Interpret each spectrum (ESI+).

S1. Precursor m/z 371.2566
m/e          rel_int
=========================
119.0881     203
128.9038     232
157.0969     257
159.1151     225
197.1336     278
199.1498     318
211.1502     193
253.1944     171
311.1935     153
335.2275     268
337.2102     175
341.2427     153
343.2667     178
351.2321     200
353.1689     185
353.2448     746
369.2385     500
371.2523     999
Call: Small ions: 157.0969 C7H13N2O2+. Eluted at 4.4 min.

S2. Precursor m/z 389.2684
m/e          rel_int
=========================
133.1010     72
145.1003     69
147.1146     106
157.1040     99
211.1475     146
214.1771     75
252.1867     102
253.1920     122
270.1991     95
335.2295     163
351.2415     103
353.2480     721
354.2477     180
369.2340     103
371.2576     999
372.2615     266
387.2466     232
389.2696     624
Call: Composition C24H37O4+; not identified further. This scan alone may not settle the call. Confidence 0.96. Eluted at 4.4 min.
Annotated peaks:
m/z 389.2696 C24H37O4+ (precursor)
m/z 371.2576 C24H35O3+ (H2O lost)
m/z 353.2480 C24H33O2+ (2 H2O lost)
m/z 252.1867 C19H24+•
m/z 211.1475 C16H19+
m/z 145.1003 C11H13+
m/z 133.1010 C10H13+
Possible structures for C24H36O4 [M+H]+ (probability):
3,12-Diketocholanic acid, CC(CCC(=O)O)C1CCC2C3CCC4CC(=O)CCC4(C)C3CC(=O)C12C 30%
7alpha-hydroxy-3-oxochol-4-en-24-oate, CC(CCC(=O)O)C1CCC2C3C(O)CC4=CC(=O)CCC4(C)C3CCC12C 3%
3,7-Diketocholanic acid, CC(CCC(=O)O)C1CCC2C3C(=O)CC4CC(=O)CCC4(C)C3CCC12C 3%
3,11-Dioxo-5beta-cholan-24-oic Acid, CC(CCC(=O)O)C1CCC2C3CCC4CC(=O)CCC4(C)C3C(=O)CC12C 3%
other 61%

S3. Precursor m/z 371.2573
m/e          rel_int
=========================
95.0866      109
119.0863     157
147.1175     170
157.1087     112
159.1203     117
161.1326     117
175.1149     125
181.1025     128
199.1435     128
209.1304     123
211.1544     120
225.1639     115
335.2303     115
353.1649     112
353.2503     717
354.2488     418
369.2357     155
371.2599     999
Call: Best ion formula, uncertain: C24H35O3+. Possibly formed in the source. Eluted at 4.4 min.

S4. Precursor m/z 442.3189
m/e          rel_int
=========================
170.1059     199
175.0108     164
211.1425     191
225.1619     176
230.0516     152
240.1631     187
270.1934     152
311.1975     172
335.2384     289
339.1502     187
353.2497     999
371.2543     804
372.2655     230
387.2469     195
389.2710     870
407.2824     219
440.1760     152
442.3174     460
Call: Mass differences fit H2O + NH3 to 407.2824. Eluted at 4.4 min.

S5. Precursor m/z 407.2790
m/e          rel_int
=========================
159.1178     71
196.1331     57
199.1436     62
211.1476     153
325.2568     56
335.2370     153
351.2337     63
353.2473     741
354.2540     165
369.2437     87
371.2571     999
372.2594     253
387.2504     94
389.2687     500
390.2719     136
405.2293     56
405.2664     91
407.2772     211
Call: [M+H]+ of C24H38O5; a weak lead is 3-Dehydrocholic acid, CC(CCC(=O)O)C1CCC2C3C(O)CC4CC(=O)CCC4(C)C3CC(O)C12C or something close to it. Class: Steroids and steroid derivatives. Confidence 0.53. Eluted at 4.4 min.
Annotated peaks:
m/z 407.2772 C24H39O5+ (precursor)
m/z 389.2687 C24H37O4+ (H2O lost)
m/z 371.2571 C24H35O3+ (2 H2O lost)
m/z 354.2540 C24H34O2+•
m/z 353.2473 C24H33O2+ (3 H2O lost)
m/z 335.2370 C24H31O+ (H8O4 lost)
m/z 211.1476 C16H19+
m/z 159.1178 C12H15+
Possible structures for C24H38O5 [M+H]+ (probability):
3-Dehydrocholic acid, CC(CCC(=O)O)C1CCC2C3C(O)CC4CC(=O)CCC4(C)C3CC(O)C12C 25%
other 75%

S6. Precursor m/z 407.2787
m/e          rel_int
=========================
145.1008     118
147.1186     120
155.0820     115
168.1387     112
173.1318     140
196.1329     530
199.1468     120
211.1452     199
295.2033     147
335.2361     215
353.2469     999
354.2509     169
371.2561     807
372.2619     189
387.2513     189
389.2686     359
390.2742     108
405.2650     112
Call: Composition C24H39O5+; not identified further. This scan alone may not settle the call. Eluted at 4.4 min.

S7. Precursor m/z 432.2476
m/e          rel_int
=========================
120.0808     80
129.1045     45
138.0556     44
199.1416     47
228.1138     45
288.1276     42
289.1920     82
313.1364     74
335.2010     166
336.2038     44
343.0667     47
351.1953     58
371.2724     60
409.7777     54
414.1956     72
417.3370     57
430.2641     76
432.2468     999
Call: Best ion formula, uncertain: C21H35N3NaO5+. This scan alone may not settle the call. Eluted at 4.5 min.

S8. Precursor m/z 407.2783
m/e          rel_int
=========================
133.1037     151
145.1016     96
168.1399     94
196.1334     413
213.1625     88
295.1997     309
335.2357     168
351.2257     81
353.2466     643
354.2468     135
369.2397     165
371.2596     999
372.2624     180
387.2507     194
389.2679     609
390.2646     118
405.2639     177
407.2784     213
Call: Composition C24H39O5+; not identified further. This scan alone may not settle the call. Confidence 0.98. Eluted at 4.5 min.
Annotated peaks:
m/z 407.2784 C24H39O5+ (precursor)
m/z 389.2679 C24H37O4+ (H2O lost)
m/z 371.2596 C24H35O3+ (2 H2O lost)
m/z 353.2466 C24H33O2+ (3 H2O lost)
m/z 335.2357 C24H31O+ (H8O4 lost)
m/z 145.1016 C11H13+

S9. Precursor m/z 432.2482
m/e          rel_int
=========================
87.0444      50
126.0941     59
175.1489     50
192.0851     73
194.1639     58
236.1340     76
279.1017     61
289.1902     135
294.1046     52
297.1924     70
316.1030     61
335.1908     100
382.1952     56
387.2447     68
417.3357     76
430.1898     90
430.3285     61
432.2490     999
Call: Best ion formula, uncertain: C21H35N3NaO5+. This scan alone may not settle the call. Eluted at 4.5 min.

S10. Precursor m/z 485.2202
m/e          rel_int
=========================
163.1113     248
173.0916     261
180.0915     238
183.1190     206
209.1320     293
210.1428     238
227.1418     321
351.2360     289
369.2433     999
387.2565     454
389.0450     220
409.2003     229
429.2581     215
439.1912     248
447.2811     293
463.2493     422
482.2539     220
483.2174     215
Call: Composition C24H37O8S+; not identified further. This scan alone may not settle the call. Eluted at 4.5 min.

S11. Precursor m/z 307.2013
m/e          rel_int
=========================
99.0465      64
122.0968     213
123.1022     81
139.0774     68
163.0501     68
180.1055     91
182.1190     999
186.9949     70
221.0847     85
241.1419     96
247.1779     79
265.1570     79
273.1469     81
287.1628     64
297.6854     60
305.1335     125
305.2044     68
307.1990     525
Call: Small ions: 122.0968 C8H12N+. Eluted at 4.5 min.

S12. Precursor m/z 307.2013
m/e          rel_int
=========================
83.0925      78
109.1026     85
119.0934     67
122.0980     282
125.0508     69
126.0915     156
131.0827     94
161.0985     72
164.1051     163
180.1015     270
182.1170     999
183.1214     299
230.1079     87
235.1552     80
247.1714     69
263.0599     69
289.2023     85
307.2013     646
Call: Best ion formula, uncertain: C17H27N2O3+. Confidence 0.54. Eluted at 4.5 min.
Annotated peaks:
m/z 307.2013 C17H27N2O3+ (precursor)
m/z 182.1170 C10H16NO2+
m/z 180.1015 C10H14NO2+
m/z 126.0915 C7H12NO+

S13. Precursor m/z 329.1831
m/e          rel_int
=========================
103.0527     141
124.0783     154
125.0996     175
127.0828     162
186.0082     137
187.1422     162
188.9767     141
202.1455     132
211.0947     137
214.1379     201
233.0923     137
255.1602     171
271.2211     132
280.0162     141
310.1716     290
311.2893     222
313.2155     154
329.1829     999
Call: Best ion formula, uncertain: C17H26N2NaO3+. This ion alone may not settle the call. Much of the strong signal is not assigned to this ion. Eluted at 4.5 min.

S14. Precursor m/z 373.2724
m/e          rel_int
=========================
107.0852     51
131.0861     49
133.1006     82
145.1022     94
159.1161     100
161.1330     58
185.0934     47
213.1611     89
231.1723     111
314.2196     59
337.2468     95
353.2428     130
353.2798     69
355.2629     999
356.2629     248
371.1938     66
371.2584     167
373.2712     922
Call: Mass differences fit H2O to 355.2629. Ranked ion formulas (unconfirmed): C24H37O3+, score 0.90. Under C24H37O3+: fragment formulas: 355.2629 C24H35O2+, 161.1330 C12H17+, 159.1161 C12H15+, 133.1006 C10H13+, 131.0861 C10H11+, 107.0852 C8H11+. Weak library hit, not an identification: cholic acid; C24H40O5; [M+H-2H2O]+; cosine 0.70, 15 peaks. Eluted at 4.5 min.

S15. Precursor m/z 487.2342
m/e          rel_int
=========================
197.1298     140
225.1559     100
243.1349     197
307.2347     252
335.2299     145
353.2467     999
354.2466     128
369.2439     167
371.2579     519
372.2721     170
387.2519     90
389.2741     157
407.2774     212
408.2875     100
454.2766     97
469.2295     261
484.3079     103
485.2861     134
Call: Best ion formula, uncertain: C24H39O8S+. This scan alone may not settle the call. Eluted at 4.6 min.

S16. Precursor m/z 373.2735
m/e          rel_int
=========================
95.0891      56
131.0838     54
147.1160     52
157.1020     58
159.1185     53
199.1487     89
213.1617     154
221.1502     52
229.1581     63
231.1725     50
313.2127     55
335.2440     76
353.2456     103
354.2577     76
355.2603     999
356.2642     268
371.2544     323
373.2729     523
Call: Composition C24H37O3+; not identified further. Eluted at 4.6 min.

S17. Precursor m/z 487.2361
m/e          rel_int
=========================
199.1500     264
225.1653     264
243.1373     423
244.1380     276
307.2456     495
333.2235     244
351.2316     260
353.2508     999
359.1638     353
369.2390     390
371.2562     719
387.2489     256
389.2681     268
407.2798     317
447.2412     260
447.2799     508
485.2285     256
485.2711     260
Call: Best ion formula, uncertain: C24H39O8S+. This scan alone may not settle the call. Eluted at 4.6 min.

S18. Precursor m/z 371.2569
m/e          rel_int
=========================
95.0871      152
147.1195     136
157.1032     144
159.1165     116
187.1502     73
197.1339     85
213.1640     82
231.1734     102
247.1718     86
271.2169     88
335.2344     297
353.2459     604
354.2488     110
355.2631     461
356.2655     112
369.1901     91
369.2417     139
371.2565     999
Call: Composition C24H35O3+; not identified further. Eluted at 4.6 min.

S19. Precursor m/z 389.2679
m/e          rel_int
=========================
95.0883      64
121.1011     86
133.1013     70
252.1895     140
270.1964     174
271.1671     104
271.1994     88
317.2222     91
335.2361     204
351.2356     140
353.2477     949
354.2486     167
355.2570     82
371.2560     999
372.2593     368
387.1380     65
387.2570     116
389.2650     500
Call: Mass differences fit 2 H2O to 353.2477, 3 H2O to 335.2361. Small ions: 133.1013 C10H13+, 121.1011 C9H13+. Eluted at 4.6 min.

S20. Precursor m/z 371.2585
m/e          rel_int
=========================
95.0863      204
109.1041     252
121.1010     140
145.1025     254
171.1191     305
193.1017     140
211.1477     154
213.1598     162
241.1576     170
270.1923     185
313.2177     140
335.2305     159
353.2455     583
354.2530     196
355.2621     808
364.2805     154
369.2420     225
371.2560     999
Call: Best ion formula, uncertain: C24H35O3+. Eluted at 4.6 min.

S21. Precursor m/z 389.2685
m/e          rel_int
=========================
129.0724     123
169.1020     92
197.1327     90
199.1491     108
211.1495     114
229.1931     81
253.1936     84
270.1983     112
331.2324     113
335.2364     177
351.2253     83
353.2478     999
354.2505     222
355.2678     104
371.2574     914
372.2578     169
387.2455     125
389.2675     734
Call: Composition C24H37O4+; not identified further. Class: Steroids and steroid derivatives. This scan alone may not settle the call. Confidence 0.98. Eluted at 4.6 min.
Annotated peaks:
m/z 389.2675 C24H37O4+ (precursor)
m/z 371.2574 C24H35O3+ (H2O lost)
m/z 353.2478 C24H33O2+ (2 H2O lost)
m/z 335.2364 C24H31O+ (3 H2O lost)
m/z 270.1983 C19H26O+•
m/z 199.1491 C15H19+
m/z 197.1327 C15H17+
m/z 169.1020 C13H13+

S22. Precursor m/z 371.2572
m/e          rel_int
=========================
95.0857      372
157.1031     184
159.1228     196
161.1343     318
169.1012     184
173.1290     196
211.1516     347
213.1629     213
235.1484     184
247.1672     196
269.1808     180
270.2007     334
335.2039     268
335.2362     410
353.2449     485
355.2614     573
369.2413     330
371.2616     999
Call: Mass differences fit 2 H2O to 335.2362. Small ions: 169.1012 C13H13+, 95.0857 C7H11+. Eluted at 4.6 min.

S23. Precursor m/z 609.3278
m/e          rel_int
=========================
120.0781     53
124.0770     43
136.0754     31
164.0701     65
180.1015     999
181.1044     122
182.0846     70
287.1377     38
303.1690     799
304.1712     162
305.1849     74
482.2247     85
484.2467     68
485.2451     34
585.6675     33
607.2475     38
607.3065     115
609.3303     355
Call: Ion C33H45N4O7+, likely [M+H]+ of C33H44N4O7; structure open. Eluted at 4.7 min.

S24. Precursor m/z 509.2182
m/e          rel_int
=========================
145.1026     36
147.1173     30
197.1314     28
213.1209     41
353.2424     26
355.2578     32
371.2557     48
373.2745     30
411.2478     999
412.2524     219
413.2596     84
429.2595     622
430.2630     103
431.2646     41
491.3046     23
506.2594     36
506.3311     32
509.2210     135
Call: Composition C24H38NaO8S+; not identified further. This scan alone may not settle the call. Eluted at 4.7 min.

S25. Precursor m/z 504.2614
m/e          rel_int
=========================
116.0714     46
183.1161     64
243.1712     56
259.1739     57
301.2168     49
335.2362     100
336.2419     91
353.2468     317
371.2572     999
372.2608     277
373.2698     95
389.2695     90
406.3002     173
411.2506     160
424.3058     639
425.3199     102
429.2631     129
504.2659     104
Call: Best ion formula, uncertain: C24H42NO8S+. This scan alone may not settle the call. Eluted at 4.7 min.

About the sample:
Organism: Mus musculus
MS platform: maXis
Sample: antibiotics: none; health: Colon, NASH, obese, no IgA; time: 11 months; genotype: Iga knockout; material: feces; method: reverse phase C18, ESI positive, maXis Impact HD; treatment: high-fat diet; strain: C57Bl/6; extract: ethanol-water (9:1)
Study: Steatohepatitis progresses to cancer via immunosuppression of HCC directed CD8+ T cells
